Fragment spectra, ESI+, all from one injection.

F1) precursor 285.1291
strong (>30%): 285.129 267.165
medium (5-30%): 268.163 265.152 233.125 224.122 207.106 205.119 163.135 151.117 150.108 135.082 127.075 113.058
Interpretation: The ion is C12H22NaO6+. This ion alone may not settle the call. RT = 2.9 min

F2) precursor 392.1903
strong (>30%): 392.193 [C18H26N5O5+ precursor] 260.150
medium (5-30%): 383.020 357.168 307.102 [C13H15N4O5+] 261.150 242.144 [C6H20N5O5+] 220.103 [C6H14N5O4+] 219.102 [C13H15O3+] 214.103 181.048 [C9H9O4+] 167.072 160.059 137.059
Interpretation: C18H26N5O5+; most likely C18H25N5O5 as [M+H]+. No structure assigned. Class: Purine nucleosides. This scan alone may not settle the call. RT = 2.9 min.
Ranked candidates for C18H25N5O5 [M+H]+: CCCCCC(O)c1cnc2c3ncn(C4OC(CO)C(O)C4O)c3ncn12 (in silico) (0.16); CCCCCC(O)C#Cc1nc(N)c2ncn(C3OC(CO)C(O)C3O)c2n1 (0.09); not listed (0.75)

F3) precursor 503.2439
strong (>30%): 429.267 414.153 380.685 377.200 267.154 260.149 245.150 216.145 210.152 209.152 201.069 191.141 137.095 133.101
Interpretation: The ion is C24H39O11+. This scan alone may not settle the call. RT = 2.9 min

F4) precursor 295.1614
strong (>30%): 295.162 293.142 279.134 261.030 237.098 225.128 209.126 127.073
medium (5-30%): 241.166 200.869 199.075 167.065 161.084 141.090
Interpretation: Ion formula probably C15H23N2O4+. This scan alone may not settle the call. Some main peaks are unassigned, so the spectrum may be mixed. RT = 2.9 min

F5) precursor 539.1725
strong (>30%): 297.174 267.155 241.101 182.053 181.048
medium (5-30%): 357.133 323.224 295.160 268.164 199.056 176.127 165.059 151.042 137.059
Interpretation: Tentative formulas, best first: C20H31N2O15+ (100% of fragment height). RT = 3.0 min

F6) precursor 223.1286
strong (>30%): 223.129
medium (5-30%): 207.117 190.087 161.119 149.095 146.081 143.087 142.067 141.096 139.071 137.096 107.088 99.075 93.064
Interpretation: Low-mass fragments fit 146.081 C6H12NO3+. RT = 3.0 min

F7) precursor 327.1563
strong (>30%): 327.158 [C20H23O4+ precursor] 295.132 [C19H19O3+] 163.075 [C10H11O2+] 137.060 [C8H9O2+] 133.063 [C9H9O+]
medium (5-30%): 309.167 291.196 267.154 267.104 [C17H15O3+] 245.097 [C18H13O+] 227.072 [C14H11O3+] 203.110 181.045 163.125
Interpretation: Ion formula probably C20H23O4+. RT = 3.0 min.
Ranked candidates for C20H26O6 [M+H-2H2O]+: Secoisolariciresinol, COc1cc(CC(CO)C(CO)Cc2ccc(O)c(OC)c2)ccc1O (0.22); not listed (0.78)

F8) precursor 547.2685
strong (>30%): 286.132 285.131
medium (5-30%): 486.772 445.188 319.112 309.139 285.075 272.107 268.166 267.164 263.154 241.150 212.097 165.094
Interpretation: Tentatively the lipid MG 9:1;O2 (C12H22O6, [2M+Na]+). This ion alone may not settle the call. RT = 3.0 min

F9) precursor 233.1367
strong (>30%): 215.128 [C11H19O4+] 197.116 [C11H17O3+] 151.074 [C9H11O2+] 123.081 [C8H11O+]
medium (5-30%): 198.120 187.095 [C9H15O4+] 180.110 169.121 [C10H17O2+] 169.086 [C9H13O3+] 161.094 157.090 145.100 141.084 133.097
Interpretation: C11H21O5+; most likely C11H20O5 as [M+H]+. No structure assigned. RT = 3.0 min

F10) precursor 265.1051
strong (>30%): 235.097 [C13H15O4+] 209.116 [C12H17O3+] 205.086 [C12H13O3+] 190.062 173.060 [C11H9O2+]
medium (5-30%): 247.133 223.096 [C12H15O4+] 217.085 [C13H13O3+] 213.128 191.080 187.075 [C12H11O2+] 173.094 171.115 99.041
Interpretation: The ion is C14H17O5+. This scan alone may not settle the call. RT = 3.1 min

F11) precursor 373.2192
strong (>30%): 211.169 [C13H23O2+]
medium (5-30%): 212.169 195.105 194.162 193.156 185.049 175.151 163.092 151.147 [C11H19+] 137.096 [C9H13O+] 135.116 [C10H15+] 107.094 103.071 95.086 [C7H11+]
Interpretation: Ion formula probably C19H33O7+. RT = 3.2 min

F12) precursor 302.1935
strong (>30%): 268.165 267.158 [C15H23O4+] 249.149 [C15H21O3+] 203.145 [C14H19O+] 167.104 113.060 [C6H9O2+]
medium (5-30%): 267.200 249.176 245.066 213.102 185.119 177.096 127.075 [C7H11O2+] 121.080
Interpretation: Ion formula probably C15H28NO5+. This scan alone may not settle the call. RT = 3.2 min

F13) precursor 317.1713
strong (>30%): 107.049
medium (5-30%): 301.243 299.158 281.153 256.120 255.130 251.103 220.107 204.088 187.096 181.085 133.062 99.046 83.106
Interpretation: Ion formula probably C19H25O4+. This scan alone may not settle the call. Some main peaks are unassigned, so the spectrum may be mixed. RT = 3.2 min

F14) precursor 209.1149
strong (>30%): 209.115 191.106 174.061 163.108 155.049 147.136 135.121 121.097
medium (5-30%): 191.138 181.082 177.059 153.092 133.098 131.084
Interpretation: The ion is C12H17O3+. This scan alone may not settle the call. Some main peaks are unassigned, so the spectrum may be mixed. RT = 3.2 min

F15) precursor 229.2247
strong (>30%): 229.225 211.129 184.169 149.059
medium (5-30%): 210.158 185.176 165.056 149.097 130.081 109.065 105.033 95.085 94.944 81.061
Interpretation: The ion is C13H29N2O+. This scan alone may not settle the call. Some main peaks are unassigned, so the spectrum may be mixed. RT = 3.2 min

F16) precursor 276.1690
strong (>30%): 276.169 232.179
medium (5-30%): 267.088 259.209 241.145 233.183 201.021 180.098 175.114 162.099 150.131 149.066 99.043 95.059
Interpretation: The ion is C15H22N3O2+. This scan alone may not settle the call. RT = 3.3 min

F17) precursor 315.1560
strong (>30%): 297.150 [C19H21O3+] 279.137 [C19H19O2+] 237.089 [C16H13O2+] 211.076 [C14H11O2+]
medium (5-30%): 280.140 237.162 [C18H21+] 213.096 213.044 192.104 191.079 177.090 [C11H13O2+] 151.041 [C8H7O3+] 149.057 114.067
Interpretation: The ion is C19H23O4+. This scan alone may not settle the call. RT = 3.3 min

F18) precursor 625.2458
strong (>30%): 181.050 [C9H9O4+]
medium (5-30%): 623.242 622.982 622.045 344.102 343.101 [C15H19O9+] 326.088 325.097 266.146 265.143 [C15H21O4+] 217.115 199.063 [C9H11O5+] 182.052
weak (<5%): 119.085 [C9H11+]
Interpretation: Ion formula probably C30H41O14+. RT = 3.3 min.
Ranked candidates for C30H40O14 [M+H]+: COc1cc(C(=O)OCC2OC(OC3CC4(C)COC(C)(C3)C4(O)C=CC(C)=CC(=O)O)C(O)C(O)C2O)cc(OC)c1O (0.31); not listed (0.69)

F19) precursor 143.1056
strong (>30%): 143.105 [C8H15O2+ precursor] 125.096 [C8H13O+]
medium (5-30%): 131.961 126.101 125.163 125.132 125.058 111.039 107.086 [C8H11+] 97.103 84.083 83.087 [C6H11+]
weak (<5%): 126.098 101.063
Interpretation: C8H15O2+; most likely C8H14O2 as [M+H]+. No structure assigned. This scan alone may not settle the call. RT = 3.4 min.
Ranked candidates for C8H14O2 [M+H]+: gamma-Octanolactone, CCCCC1CCC(=O)O1 (0.09); CCCC1CCCC(=O)O1 (0.04); not listed (0.87)

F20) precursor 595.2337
strong (>30%): 313.092 [C14H17O8+] 265.144 [C15H21O4+] 151.040 [C8H7O3+]
medium (5-30%): 595.229 425.188 395.145 368.214 335.184 [C19H27O5+] 295.076 [C21H11O2+] 267.151 247.131 [C15H19O3+] 193.087 [C11H13O3+] 189.126 [C13H17O+] 169.049 [C8H9O4+]
Interpretation: Ion formula probably C29H39O13+. This scan alone may not settle the call. RT = 3.4 min.
Ranked candidates for C29H38O13 [M+H]+: COc1cc(C(=O)OCC2OC(OC3CC4(C)COC(C)(C3)C4(O)C=CC(C)=CC(=O)O)C(O)C(O)C2O)ccc1O (0.27); not listed (0.73)

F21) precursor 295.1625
strong (>30%): 295.159 277.152 [C13H22N2NaO3+] 167.143 [C11H19O+]
medium (5-30%): 279.236 279.134 [C12H20N2NaO4+] 278.153 275.204 251.246 192.085 183.082 159.078 149.137 121.040 [C6H5N2O+] 99.043
Interpretation: [M+Na]+ of C13H24N2O4; a weak lead is N-octanoylglutamine, CCCCCCCC(=O)NC(CCC(N)=O)C(=O)O or something close to it. This ion alone may not settle the call. RT = 3.4 min

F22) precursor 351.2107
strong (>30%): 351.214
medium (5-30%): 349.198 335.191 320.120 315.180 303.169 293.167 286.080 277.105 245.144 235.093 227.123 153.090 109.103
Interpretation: Low-mass fragments fit 109.103 C8H13+. RT = 3.4 min

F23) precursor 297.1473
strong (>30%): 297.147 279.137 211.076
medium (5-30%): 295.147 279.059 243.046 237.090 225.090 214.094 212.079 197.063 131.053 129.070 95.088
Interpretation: C19H21O3+; most likely C19H20O3 as [M+H]+. No structure assigned. Some main peaks are unassigned, so the spectrum may be mixed. RT = 3.4 min

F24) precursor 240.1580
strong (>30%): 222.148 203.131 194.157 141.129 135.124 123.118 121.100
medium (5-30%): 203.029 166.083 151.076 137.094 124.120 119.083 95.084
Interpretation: Ion formula probably C13H22NO3+. RT = 3.5 min

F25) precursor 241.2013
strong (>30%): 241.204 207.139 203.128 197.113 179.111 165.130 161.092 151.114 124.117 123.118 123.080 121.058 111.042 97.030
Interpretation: Low-mass fragments fit 123.118 C9H15+. RT = 3.5 min

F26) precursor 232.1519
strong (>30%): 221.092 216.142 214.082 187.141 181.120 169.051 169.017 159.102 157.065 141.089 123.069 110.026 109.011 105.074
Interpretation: Ion formula probably C11H22NO4+. This scan alone may not settle the call. Some main peaks are unassigned, so the spectrum may be mixed. RT = 3.5 min

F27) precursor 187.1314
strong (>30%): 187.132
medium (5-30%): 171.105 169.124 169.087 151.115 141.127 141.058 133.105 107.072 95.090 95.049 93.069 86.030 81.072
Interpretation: Ion formula probably C10H19O3+. This scan alone may not settle the call. RT = 3.6 min

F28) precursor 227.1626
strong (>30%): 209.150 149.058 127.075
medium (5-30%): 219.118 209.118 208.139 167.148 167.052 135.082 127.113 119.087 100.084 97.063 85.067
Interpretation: Ion formula probably C13H23O3+. This scan alone may not settle the call. RT = 3.6 min

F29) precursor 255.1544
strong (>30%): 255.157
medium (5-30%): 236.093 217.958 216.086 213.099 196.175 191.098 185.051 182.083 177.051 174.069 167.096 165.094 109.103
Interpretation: Ion formula probably C12H24NaO4+. This ion alone may not settle the call. Some main peaks are unassigned, so the spectrum may be mixed. RT = 3.6 min

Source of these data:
Species: Homo sapiens
Mass spectrometer: maXis
Time: Week 3
Clinical group: healthy
Method: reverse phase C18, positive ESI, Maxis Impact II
Material: skin swab, upper back
Project: Lululemon clothes study
